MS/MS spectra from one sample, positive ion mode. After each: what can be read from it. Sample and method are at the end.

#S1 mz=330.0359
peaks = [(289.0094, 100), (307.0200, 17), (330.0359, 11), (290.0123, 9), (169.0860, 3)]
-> Tentative formulas, best first: C9H13N3NaO7S+ (59% of fragment height). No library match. It comes off at 4.2 min.

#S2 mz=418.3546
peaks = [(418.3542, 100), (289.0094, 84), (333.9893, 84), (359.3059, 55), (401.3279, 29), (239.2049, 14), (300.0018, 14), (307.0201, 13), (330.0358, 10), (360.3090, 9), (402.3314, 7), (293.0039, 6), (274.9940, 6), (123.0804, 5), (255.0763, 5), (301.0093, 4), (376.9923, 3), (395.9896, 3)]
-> Losses from the precursor: NH3 to 401.3279. Low-mass fragments fit 123.0804 C8H11O+. Formula: undetermined. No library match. It comes off at 5.3 min.

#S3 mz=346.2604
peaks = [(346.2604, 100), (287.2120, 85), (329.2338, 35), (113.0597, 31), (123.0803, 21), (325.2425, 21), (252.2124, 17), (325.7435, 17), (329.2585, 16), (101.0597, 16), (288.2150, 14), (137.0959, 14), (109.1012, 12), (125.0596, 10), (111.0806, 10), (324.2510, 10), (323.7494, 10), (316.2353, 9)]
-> Losses from the precursor: NH3 to 329.2338. Low-mass fragments fit 137.0959 C9H13O+, 125.0596 C7H9O2+, 123.0803 C8H11O+, 113.0597 C6H9O2+, 111.0806 C7H11O+, 109.1012 C8H13+, 101.0597 C5H9O2+. Formula: undetermined. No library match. It comes off at 5.7 min.

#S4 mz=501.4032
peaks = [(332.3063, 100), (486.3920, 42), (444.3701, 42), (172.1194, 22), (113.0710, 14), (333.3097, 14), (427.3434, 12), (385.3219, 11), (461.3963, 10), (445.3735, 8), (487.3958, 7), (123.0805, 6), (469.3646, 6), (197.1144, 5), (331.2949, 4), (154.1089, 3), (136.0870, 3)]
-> Low-mass fragments fit 172.1194 C6H14N5O+, 123.0805 C8H11O+, 113.0710 C5H9N2O+. Formula: undetermined. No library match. It comes off at 6.2 min.

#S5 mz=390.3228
peaks = [(390.3230, 100, "precursor"), (138.0663, 100, "C6H8N3O+"), (253.2640, 78, "C16H33N2+"), (373.2966, 42, "C22H37N4O+ (NH3 lost)"), (331.2747, 36, "C21H35N2O+ (CH5N3 lost)"), (155.0928, 17, "C6H11N4O+"), (114.0550, 9), (254.2675, 9), (149.0236, 9), (123.0806, 6, "C8H11O+"), (372.3127, 6, "C22H38N5+ (H2O lost)"), (113.0598, 6), (332.2781, 6), (374.3009, 4), (169.0860, 4), (363.3122, 3)]
-> Tentative composition C22H40N5O+. (p = 0.77). It comes off at 6.8 min.

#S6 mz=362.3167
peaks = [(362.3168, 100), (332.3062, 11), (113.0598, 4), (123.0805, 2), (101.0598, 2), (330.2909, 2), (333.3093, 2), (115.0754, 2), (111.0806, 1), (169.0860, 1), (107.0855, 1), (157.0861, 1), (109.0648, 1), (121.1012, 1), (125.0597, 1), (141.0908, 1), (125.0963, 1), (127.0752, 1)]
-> Losses from the precursor: CH2O to 332.3062, CH4O to 330.2909. Low-mass fragments fit 157.0861 C8H13O3+, 141.0908 C8H13O2+, 127.0752 C7H11O2+, 125.0963 C8H13O+, 125.0597 C7H9O2+, 123.0805 C8H11O+, 121.1012 C9H13+, 115.0754 C6H11O2+, 113.0598 C6H9O2+, 111.0806 C7H11O+, 109.0648 C7H9O+, 107.0855 C8H11+, 101.0598 C5H9O2+. Formula: undetermined. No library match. It comes off at 7.4 min.

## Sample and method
Source: Pseudomonas sp. GV086
Mass spectrometer: Q Exactive
This injection: material: culture supernatant; extract: methanol-water (1:1); medium: R2A; method: C18 reverse phase, positive mode, Q Exactive; strain: Pseudomonas sp. GV086
Title: Populus trees 153 microbial isolates
